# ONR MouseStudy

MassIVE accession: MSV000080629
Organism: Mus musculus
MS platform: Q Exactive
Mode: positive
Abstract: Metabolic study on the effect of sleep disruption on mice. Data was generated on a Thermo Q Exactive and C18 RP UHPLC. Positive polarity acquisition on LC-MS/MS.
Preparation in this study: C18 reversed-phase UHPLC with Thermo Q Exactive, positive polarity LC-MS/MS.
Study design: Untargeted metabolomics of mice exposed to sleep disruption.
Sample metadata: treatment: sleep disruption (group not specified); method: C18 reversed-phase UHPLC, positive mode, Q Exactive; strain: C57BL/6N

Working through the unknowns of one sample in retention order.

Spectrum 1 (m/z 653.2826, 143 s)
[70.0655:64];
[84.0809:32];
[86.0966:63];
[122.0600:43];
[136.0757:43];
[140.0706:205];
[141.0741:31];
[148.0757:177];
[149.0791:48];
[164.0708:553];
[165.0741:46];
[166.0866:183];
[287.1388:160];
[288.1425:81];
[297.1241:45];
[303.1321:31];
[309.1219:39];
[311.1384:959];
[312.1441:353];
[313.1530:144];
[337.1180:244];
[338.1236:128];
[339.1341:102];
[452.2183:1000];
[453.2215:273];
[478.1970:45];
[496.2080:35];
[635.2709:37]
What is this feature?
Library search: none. No formula scored well. Small ions: 140.0706 C7H10NO2+, 86.0966 C5H12N+, 70.0655 C4H8N+.

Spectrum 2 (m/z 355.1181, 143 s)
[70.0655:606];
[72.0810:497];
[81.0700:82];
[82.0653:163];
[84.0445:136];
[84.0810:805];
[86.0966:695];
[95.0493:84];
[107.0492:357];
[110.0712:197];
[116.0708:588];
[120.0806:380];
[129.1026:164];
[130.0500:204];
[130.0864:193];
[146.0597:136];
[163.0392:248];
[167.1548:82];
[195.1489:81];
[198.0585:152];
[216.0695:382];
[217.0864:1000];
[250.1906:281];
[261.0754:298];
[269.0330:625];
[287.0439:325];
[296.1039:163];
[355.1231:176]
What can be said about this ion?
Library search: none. Tentative formulas, best first: C13H19N6O4S+ (score 0.13, explains 91%). Small ions: 167.1548 C10H19N2+, 130.0864 C6H12NO2+, 130.0500 C5H8NO3+, 129.1026 C6H13N2O+, 120.0806 C8H10N+, 116.0708 C5H10NO2+, 110.0712 C5H8N3+, 107.0492 C7H7O+, 95.0493 C6H7O+, 86.0966 C5H12N+, 84.0810 C5H10N+, 84.0445 C4H6NO+, 82.0653 C5H8N+, 81.0700 C6H9+, 72.0810 C4H10N+, 70.0655 C4H8N+. Often a marker: 120.0806 (phenylalanine immonium), 110.0712 (histidine immonium), 86.0966 (leucine or isoleucine immonium); isomers are possible.

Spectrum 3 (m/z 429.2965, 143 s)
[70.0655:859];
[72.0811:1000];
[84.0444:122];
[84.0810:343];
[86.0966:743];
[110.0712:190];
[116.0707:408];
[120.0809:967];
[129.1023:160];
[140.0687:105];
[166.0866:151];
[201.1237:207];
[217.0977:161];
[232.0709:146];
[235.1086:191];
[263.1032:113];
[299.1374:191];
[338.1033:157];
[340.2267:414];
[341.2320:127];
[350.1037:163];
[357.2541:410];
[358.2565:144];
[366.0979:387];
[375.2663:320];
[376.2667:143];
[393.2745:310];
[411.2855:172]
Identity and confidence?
C22H41N2O6+; most likely C22H40N2O6 as [M+H]+. No structure assigned. This scan alone may not settle the call.
Peak formulas, by exact mass: 411.2855 C22H39N2O5+ (loss of H2O) | 393.2745 C22H37N2O4+ (loss of 2 H2O) | 375.2663 C22H35N2O3+ (loss of 3 H2O) | 357.2541 C22H33N2O2+ (loss of H8O4) | 340.2267 C22H30NO2+ (loss of H11NO4) | 299.1374 C14H21NO6+• | 235.1086 C12H15N2O3+ | 217.0977 C12H13N2O2+ | 201.1237 C9H17N2O3+ | 166.0866 C9H12NO2+ | 129.1023 C6H13N2O+ | 120.0809 C8H10N+ | 116.0707 C5H10NO2+ | 86.0966 C5H12N+ | 84.0810 C5H10N+ | 84.0444 C4H6NO+ | 72.0811 C4H10N+ | 70.0655 C4H8N+

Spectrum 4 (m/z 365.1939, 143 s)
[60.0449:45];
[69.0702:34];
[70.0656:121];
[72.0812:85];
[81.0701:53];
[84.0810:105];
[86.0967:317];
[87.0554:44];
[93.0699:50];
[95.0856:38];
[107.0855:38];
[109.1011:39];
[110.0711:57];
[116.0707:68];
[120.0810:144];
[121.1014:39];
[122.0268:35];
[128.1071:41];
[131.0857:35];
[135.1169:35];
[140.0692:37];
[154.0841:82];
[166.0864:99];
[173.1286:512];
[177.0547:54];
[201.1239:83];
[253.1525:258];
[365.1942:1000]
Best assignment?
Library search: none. Tentative formulas, best first: C16H25N6O4+ (score 0.17, explains 95%). Small ions: 173.1286 C8H17N2O2+, 135.1169 C10H15+, 131.0857 C10H11+, 128.1071 C7H14NO+, 121.1014 C9H13+, 120.0810 C8H10N+, 116.0707 C5H10NO2+, 110.0711 C5H8N3+, 109.1011 C8H13+, 107.0855 C8H11+, 95.0856 C7H11+, 93.0699 C7H9+, 87.0554 C3H7N2O+, 86.0967 C5H12N+, 84.0810 C5H10N+, 81.0701 C6H9+, 72.0812 C4H10N+, 70.0656 C4H8N+, 69.0702 C5H9+, 60.0449 C2H6NO+. Often a marker: 120.0810 (phenylalanine immonium), 86.0967 (leucine or isoleucine immonium), 84.0810 (lysine or pipecolate immonium); isomers are possible.

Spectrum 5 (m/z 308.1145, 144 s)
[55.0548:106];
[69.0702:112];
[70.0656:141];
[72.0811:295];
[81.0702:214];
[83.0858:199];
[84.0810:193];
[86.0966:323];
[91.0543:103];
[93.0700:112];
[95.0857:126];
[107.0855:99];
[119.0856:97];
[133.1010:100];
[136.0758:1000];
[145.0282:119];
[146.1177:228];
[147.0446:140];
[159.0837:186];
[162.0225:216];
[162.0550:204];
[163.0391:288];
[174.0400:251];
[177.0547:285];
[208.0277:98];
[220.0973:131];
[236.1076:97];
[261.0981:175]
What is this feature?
Ion formula probably C15H18NO6+. This scan alone may not settle the call.
Peak formulas, by exact mass: 220.0973 C12H14NO3+ (loss of C3H4O3) | 177.0547 C10H9O3+ | 174.0400 C6H8NO5+ | 163.0391 C9H7O3+ | 162.0550 C9H8NO2+ | 147.0446 C9H7O2+ | 145.0282 C9H5O2+ | 136.0758 C8H10NO+ | 133.1010 C10H13+ | 119.0856 C9H11+ | 107.0855 C8H11+ | 95.0857 C7H11+ | 93.0700 C7H9+ | 91.0543 C7H7+ | 86.0966 C5H12N+ | 84.0810 C5H10N+ | 83.0858 C6H11+ | 81.0702 C6H9+ | 72.0811 C4H10N+ | 70.0656 C4H8N+ | 69.0702 C5H9+ | 55.0548 C4H7+

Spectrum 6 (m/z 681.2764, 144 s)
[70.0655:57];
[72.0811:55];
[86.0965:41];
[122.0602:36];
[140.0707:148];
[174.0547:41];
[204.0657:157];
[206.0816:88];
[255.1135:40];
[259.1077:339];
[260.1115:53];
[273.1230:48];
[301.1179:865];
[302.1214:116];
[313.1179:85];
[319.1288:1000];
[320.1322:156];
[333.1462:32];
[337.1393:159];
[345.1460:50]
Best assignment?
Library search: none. No formula scored well. Small ions: 140.0707 C7H10NO2+, 72.0811 C4H10N+, 70.0655 C4H8N+.

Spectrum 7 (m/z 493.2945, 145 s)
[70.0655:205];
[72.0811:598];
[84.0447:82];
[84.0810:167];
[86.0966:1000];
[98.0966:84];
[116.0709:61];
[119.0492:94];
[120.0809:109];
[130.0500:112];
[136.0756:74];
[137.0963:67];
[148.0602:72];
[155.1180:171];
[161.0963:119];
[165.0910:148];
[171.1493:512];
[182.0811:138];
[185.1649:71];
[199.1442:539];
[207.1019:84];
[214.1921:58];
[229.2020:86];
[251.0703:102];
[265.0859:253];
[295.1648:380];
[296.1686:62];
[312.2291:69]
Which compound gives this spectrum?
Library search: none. No formula scored well. Small ions: 171.1493 C9H19N2O+, 155.1180 C8H15N2O+, 137.0963 C9H13O+, 130.0500 C5H8NO3+, 120.0809 C8H10N+, 116.0709 C5H10NO2+, 98.0966 C6H12N+, 86.0966 C5H12N+, 84.0810 C5H10N+, 84.0447 C4H6NO+, 72.0811 C4H10N+, 70.0655 C4H8N+. Often a marker: 86.0966 (leucine or isoleucine immonium), 84.0810 (lysine or pipecolate immonium), 70.0655 (proline immonium); isomers are possible.

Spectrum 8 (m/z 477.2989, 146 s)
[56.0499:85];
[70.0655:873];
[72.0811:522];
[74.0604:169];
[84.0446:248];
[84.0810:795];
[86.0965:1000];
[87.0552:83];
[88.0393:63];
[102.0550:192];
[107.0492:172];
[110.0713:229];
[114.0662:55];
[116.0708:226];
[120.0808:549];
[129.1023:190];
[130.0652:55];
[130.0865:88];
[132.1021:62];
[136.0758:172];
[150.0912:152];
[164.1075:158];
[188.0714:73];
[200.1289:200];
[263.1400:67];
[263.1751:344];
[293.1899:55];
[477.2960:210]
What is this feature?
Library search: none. No formula scored well. Small ions: 164.1075 C10H14NO+, 136.0758 C8H10NO+, 132.1021 C6H14NO2+, 130.0865 C6H12NO2+, 130.0652 C9H8N+, 129.1023 C6H13N2O+, 120.0808 C8H10N+, 116.0708 C5H10NO2+, 114.0662 C4H8N3O+, 110.0713 C5H8N3+, 107.0492 C7H7O+, 102.0550 C4H8NO2+, 88.0393 C3H6NO2+, 87.0552 C3H7N2O+, 86.0965 C5H12N+, 84.0810 C5H10N+, 84.0446 C4H6NO+, 74.0604 C3H8NO+, 72.0811 C4H10N+, 70.0655 C4H8N+, 56.0499 C3H6N+. Often a marker: 136.0758 (tyrosine immonium), 120.0808 (phenylalanine immonium), 110.0713 (histidine immonium); isomers are possible.

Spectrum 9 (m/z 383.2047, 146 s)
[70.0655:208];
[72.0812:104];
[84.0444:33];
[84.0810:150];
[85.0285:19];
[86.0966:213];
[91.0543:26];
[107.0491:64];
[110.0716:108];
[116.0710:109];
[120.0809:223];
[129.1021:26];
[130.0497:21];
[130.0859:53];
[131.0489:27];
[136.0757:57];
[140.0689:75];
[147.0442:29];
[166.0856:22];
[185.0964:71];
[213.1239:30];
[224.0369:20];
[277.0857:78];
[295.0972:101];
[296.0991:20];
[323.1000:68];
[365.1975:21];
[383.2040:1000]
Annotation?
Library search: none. No formula scored well. Small ions: 130.0497 C5H8NO3+, 120.0809 C8H10N+, 116.0710 C5H10NO2+, 91.0543 C7H7+, 86.0966 C5H12N+, 85.0285 C4H5O2+, 84.0810 C5H10N+, 84.0444 C4H6NO+, 72.0812 C4H10N+, 70.0655 C4H8N+. Often a marker: 120.0809 (phenylalanine immonium), 86.0966 (leucine or isoleucine immonium), 84.0810 (lysine or pipecolate immonium); isomers are possible.

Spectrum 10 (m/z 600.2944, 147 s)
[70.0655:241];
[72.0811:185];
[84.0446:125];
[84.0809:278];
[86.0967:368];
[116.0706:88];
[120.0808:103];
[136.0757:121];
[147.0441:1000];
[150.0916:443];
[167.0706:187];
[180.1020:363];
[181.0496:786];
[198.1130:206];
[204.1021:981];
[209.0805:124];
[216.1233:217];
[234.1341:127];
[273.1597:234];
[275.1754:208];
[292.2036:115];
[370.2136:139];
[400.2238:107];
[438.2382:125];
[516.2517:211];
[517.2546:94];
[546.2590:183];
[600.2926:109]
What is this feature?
C31H42N3O9+; most likely C31H41N3O9 as [M+H]+. No structure assigned. This scan alone may not settle the call.
Peak formulas, by exact mass: 600.2926 C31H42N3O9+ (precursor) | 546.2590 C31H36N3O6+ (loss of 3 H2O) | 516.2517 C30H34N3O5+ (loss of CH8O4) | 438.2382 C25H32N3O4+ | 400.2238 C22H30N3O4+ | 370.2136 C21H28N3O3+ | 275.1754 C16H23N2O2+ | 273.1597 C16H21N2O2+ | 234.1341 C10H20NO5+ | 216.1233 C10H18NO4+ | 209.0805 C11H13O4+ | 204.1021 C12H14NO2+ | 198.1130 C10H16NO3+ | 181.0496 C9H9O4+ | 180.1020 C10H14NO2+ | 167.0706 C9H11O3+ | 150.0916 C9H12NO+ | 147.0441 C9H7O2+ | 136.0757 C8H10NO+ | 120.0808 C8H10N+ | 116.0706 C5H10NO2+ | 86.0967 C5H12N+ | 84.0809 C5H10N+ | 84.0446 C4H6NO+ | 72.0811 C4H10N+ | 70.0655 C4H8N+
Possible structures for C31H41N3O9 [M+H]+ (probability): O=C(C=Cc1ccc(O)cc1)NCCCN(CCCCNCC(=O)C(O)C(O)C(O)CO)C(=O)C=Cc1ccc(O)cc1 (in silico) (0.10) | other (0.90)

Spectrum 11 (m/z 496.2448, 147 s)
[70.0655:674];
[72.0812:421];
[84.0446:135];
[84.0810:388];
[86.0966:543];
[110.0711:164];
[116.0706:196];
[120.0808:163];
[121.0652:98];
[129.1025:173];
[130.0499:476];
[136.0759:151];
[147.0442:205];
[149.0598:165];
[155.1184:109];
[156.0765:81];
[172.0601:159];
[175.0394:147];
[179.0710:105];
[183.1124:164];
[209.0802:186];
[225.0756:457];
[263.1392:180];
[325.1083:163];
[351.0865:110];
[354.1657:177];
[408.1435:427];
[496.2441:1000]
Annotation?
Ion formula probably C27H34N3O6+.
Peak formulas, by exact mass: 496.2441 C27H34N3O6+ (precursor) | 408.1435 C23H22NO6+ (loss of C4H12N2) | 354.1657 C16H24N3O6+ | 351.0865 C20H15O6+ | 325.1083 C19H17O5+ | 263.1392 C14H19N2O3+ | 225.0756 C11H13O5+ | 209.0802 C11H13O4+ | 183.1124 C9H15N2O2+ | 179.0710 C10H11O3+ | 175.0394 C10H7O3+ | 172.0601 C7H10NO4+ | 156.0765 C6H10N3O2+ | 155.1184 C8H15N2O+ | 149.0598 C9H9O2+ | 147.0442 C9H7O2+ | 136.0759 C8H10NO+ | 130.0499 C5H8NO3+ | 129.1025 C6H13N2O+ | 121.0652 C8H9O+ | 120.0808 C8H10N+ | 116.0706 C5H10NO2+ | 110.0711 C5H8N3+ | 86.0966 C5H12N+ | 84.0810 C5H10N+ | 84.0446 C4H6NO+ | 72.0812 C4H10N+ | 70.0655 C4H8N+
Possible structures for C27H33N3O6 [M+H]+ (probability): COc1c2ccc(c1OC)Oc1cc(ccc1O)C=CC(=O)NCCCNCCCCNC(=O)C=C2 (0.09) | COc1cc2cc(OC)c1C=CC(=O)NCCCCNCCCNC(=O)C=Cc1ccc(O)c(c1)O2 (0.05) | COc1cc2ccc1Oc1cc(cc(OC)c1O)C=CC(=O)NCCCCNCCCNC(=O)C=C2 (in silico) (0.04) | other (0.82)

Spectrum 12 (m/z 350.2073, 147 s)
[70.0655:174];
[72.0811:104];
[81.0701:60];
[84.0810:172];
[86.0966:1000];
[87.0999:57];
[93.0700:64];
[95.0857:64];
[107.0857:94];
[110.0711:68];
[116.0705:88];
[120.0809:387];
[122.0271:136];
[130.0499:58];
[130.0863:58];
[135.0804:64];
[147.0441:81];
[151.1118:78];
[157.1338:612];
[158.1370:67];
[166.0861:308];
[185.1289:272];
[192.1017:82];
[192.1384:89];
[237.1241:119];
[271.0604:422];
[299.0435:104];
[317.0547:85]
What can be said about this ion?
C18H28N3O4+; most likely C18H27N3O4 as [M+H]+. No structure assigned. Likely class: Polypeptides.
Peak formulas, by exact mass: 237.1241 C12H17N2O3+ | 192.1384 C12H18NO+ | 192.1017 C11H14NO2+ | 185.1289 C9H17N2O2+ | 166.0861 C9H12NO2+ | 157.1338 C8H17N2O+ | 151.1118 C10H15O+ | 147.0441 C9H7O2+ | 135.0804 C9H11O+ | 130.0863 C6H12NO2+ | 130.0499 C5H8NO3+ | 120.0809 C8H10N+ | 116.0705 C5H10NO2+ | 110.0711 C5H8N3+ | 107.0857 C8H11+ | 95.0857 C7H11+ | 93.0700 C7H9+ | 86.0966 C5H12N+ | 84.0810 C5H10N+ | 81.0701 C6H9+ | 72.0811 C4H10N+ | 70.0655 C4H8N+
Possible structures for C18H27N3O4 [M+H]+ (probability): Ala-Ile-Phe, CCC(C)C(NC(=O)C(C)N)C(=O)NC(Cc1ccccc1)C(=O)O (0.08) | Leu-Ala-Phe, CC(C)CC(N)C(=O)NC(C)C(=O)NC(Cc1ccccc1)C(=O)O (0.05) | other (0.87)

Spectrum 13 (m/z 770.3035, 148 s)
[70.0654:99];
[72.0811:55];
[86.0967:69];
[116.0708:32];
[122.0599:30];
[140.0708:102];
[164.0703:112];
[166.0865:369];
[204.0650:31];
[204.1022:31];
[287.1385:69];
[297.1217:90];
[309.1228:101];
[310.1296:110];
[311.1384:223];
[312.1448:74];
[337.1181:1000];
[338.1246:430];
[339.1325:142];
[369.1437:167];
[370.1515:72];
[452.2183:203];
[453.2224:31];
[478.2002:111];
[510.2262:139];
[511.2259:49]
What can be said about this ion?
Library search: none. No formula scored well. Small ions: 140.0708 C7H10NO2+, 86.0967 C5H12N+, 72.0811 C4H10N+, 70.0654 C4H8N+.

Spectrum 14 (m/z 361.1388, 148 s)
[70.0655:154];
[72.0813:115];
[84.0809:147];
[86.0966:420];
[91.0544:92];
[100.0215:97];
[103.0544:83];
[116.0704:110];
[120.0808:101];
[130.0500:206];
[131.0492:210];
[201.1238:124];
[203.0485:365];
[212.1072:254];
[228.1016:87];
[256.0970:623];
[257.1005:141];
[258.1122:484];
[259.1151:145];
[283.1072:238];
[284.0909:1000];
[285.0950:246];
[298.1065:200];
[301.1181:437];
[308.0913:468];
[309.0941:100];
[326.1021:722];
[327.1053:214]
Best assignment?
Ion formula probably C18H21N2O6+. The call may need more than this one scan.
Peak formulas, by exact mass: 326.1021 C18H16NO5+ (loss of H2O + NH3) | 308.0913 C18H14NO4+ (loss of 2 H2O + NH3) | 301.1181 C16H17N2O4+ (loss of C2H4O2) | 298.1065 C17H16NO4+ (loss of CH5NO2) | 284.0909 C16H14NO4+ (loss of C2H7NO2) | 283.1072 C16H15N2O3+ (loss of C2H6O3) | 258.1122 C15H16NO3+ | 256.0970 C15H14NO3+ | 228.1016 C14H14NO2+ | 212.1072 C14H14NO+ | 131.0492 C9H7O+ | 130.0500 C5H8NO3+ | 120.0808 C8H10N+ | 116.0704 C5H10NO2+ | 103.0544 C8H7+ | 91.0544 C7H7+ | 86.0966 C5H12N+ | 84.0809 C5H10N+ | 72.0813 C4H10N+ | 70.0655 C4H8N+

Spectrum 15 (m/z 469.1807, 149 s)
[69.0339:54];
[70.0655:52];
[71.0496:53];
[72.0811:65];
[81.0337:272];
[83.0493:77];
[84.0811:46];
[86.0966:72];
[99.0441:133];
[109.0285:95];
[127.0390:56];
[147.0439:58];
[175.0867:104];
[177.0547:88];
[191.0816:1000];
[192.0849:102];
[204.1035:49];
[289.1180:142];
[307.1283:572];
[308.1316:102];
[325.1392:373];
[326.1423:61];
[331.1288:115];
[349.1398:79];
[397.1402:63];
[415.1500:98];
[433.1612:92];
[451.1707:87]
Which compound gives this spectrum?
Ion formula probably C21H29N2O10+.
Peak formulas, by exact mass: 451.1707 C21H27N2O9+ (loss of H2O) | 433.1612 C21H25N2O8+ (loss of 2 H2O) | 415.1500 C21H23N2O7+ (loss of 3 H2O) | 397.1402 C21H21N2O6+ (loss of H8O4) | 349.1398 C17H21N2O6+ | 331.1288 C17H19N2O5+ | 325.1392 C15H21N2O6+ | 307.1283 C15H19N2O5+ | 289.1180 C15H17N2O4+ | 191.0816 C10H11N2O2+ | 177.0547 C10H9O3+ | 175.0867 C10H11N2O+ | 147.0439 C9H7O2+ | 127.0390 C6H7O3+ | 109.0285 C6H5O2+ | 99.0441 C5H7O2+ | 86.0966 C5H12N+ | 84.0811 C5H10N+ | 83.0493 C5H7O+ | 81.0337 C5H5O+ | 72.0811 C4H10N+ | 71.0496 C4H7O+ | 70.0655 C4H8N+ | 69.0339 C4H5O+

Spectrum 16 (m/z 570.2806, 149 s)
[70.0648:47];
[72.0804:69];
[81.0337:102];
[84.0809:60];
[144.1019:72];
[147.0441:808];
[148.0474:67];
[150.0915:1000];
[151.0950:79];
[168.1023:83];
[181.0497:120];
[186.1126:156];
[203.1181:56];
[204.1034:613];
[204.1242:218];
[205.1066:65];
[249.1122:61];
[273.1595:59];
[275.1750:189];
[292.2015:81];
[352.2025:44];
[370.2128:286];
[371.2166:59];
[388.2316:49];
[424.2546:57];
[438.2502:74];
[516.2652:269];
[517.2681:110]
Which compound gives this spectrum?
C30H40N3O8+; most likely C30H39N3O8 as [M+H]+. No structure assigned.
Peak formulas, by exact mass: 438.2502 C23H36NO7+ | 388.2316 C19H34NO7+ | 370.2128 C21H28N3O3+ | 352.2025 C21H26N3O2+ | 292.2015 C16H26N3O2+ | 275.1750 C16H23N2O2+ | 273.1595 C16H21N2O2+ | 249.1122 C14H17O4+ | 204.1242 C9H18NO4+ | 203.1181 C12H15N2O+ | 186.1126 C9H16NO3+ | 181.0497 C9H9O4+ | 168.1023 C9H14NO2+ | 150.0915 C9H12NO+ | 147.0441 C9H7O2+ | 144.1019 C7H14NO2+ | 84.0809 C5H10N+ | 81.0337 C5H5O+ | 72.0804 C4H10N+ | 70.0648 C4H8N+

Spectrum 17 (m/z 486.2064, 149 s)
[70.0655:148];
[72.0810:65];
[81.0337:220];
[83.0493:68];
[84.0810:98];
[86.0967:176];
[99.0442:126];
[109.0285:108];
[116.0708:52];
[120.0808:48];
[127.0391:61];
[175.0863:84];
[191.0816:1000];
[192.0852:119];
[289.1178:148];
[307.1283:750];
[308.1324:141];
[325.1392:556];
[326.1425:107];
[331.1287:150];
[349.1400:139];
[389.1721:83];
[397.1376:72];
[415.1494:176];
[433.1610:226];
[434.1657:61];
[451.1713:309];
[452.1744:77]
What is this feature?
C21H32N3O10+; most likely C21H28N2O10 as [M+NH4]+. No structure assigned.
Peak formulas, by exact mass: 451.1713 C21H27N2O9+ (loss of H2O + NH3) | 433.1610 C21H25N2O8+ (loss of 2 H2O + NH3) | 415.1494 C21H23N2O7+ (loss of H9NO3) | 389.1721 C20H25N2O6+ (loss of CH7NO4) | 349.1400 C17H21N2O6+ | 325.1392 C15H21N2O6+ | 307.1283 C15H19N2O5+ | 289.1178 C15H17N2O4+ | 191.0816 C10H11N2O2+ | 175.0863 C10H11N2O+ | 127.0391 C6H7O3+ | 120.0808 C8H10N+ | 116.0708 C5H10NO2+ | 109.0285 C6H5O2+ | 99.0442 C5H7O2+ | 86.0967 C5H12N+ | 84.0810 C5H10N+ | 83.0493 C5H7O+ | 81.0337 C5H5O+ | 72.0810 C4H10N+ | 70.0655 C4H8N+

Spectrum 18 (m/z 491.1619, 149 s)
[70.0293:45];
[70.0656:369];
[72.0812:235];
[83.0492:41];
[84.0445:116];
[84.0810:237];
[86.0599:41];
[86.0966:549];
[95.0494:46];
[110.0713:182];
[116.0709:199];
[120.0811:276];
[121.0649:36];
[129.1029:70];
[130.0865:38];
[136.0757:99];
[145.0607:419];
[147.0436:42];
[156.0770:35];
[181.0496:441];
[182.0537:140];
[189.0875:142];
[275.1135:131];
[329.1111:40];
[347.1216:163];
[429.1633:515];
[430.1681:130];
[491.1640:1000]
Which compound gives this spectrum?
Ion formula probably C21H28N2NaO10+. This ion alone may not settle the call.
Peak formulas, by exact mass: 491.1640 C21H28N2NaO10+ (precursor) | 429.1633 C20H26N2NaO7+ (loss of CH2O3) | 347.1216 C15H20N2NaO6+ | 329.1111 C15H18N2NaO5+ | 275.1135 C12H19O7+ | 189.0875 C7H13N2O4+ | 181.0496 C9H9O4+ | 147.0436 C9H7O2+ | 145.0607 C5H9N2O3+ | 136.0757 C8H10NO+ | 130.0865 C6H12NO2+ | 129.1029 C6H13N2O+ | 121.0649 C8H9O+ | 120.0811 C8H10N+ | 116.0709 C5H10NO2+ | 95.0494 C6H7O+ | 86.0966 C5H12N+ | 86.0599 C4H8NO+ | 84.0810 C5H10N+ | 84.0445 C4H6NO+ | 83.0492 C5H7O+ | 72.0812 C4H10N+ | 70.0656 C4H8N+ | 70.0293 C3H4NO+

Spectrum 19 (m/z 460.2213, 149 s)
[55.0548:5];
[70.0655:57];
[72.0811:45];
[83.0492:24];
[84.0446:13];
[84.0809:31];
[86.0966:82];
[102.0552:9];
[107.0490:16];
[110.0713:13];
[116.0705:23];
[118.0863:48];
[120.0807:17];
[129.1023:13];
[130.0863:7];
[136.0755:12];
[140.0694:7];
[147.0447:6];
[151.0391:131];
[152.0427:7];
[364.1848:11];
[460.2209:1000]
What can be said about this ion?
C25H31N3NaO4+; most likely C25H31N3O4 as [M+Na]+. No structure assigned. This ion alone may not settle the call.
Peak formulas, by exact mass: 460.2209 C25H31N3NaO4+ (precursor) | 151.0391 C8H7O3+ | 147.0447 C9H7O2+ | 136.0755 C8H10NO+ | 130.0863 C6H12NO2+ | 129.1023 C6H13N2O+ | 120.0807 C8H10N+ | 118.0863 C5H12NO2+ | 116.0705 C5H10NO2+ | 110.0713 C5H8N3+ | 107.0490 C7H7O+ | 102.0552 C4H8NO2+ | 86.0966 C5H12N+ | 84.0809 C5H10N+ | 84.0446 C4H6NO+ | 83.0492 C5H7O+ | 72.0811 C4H10N+ | 70.0655 C4H8N+ | 55.0548 C4H7+
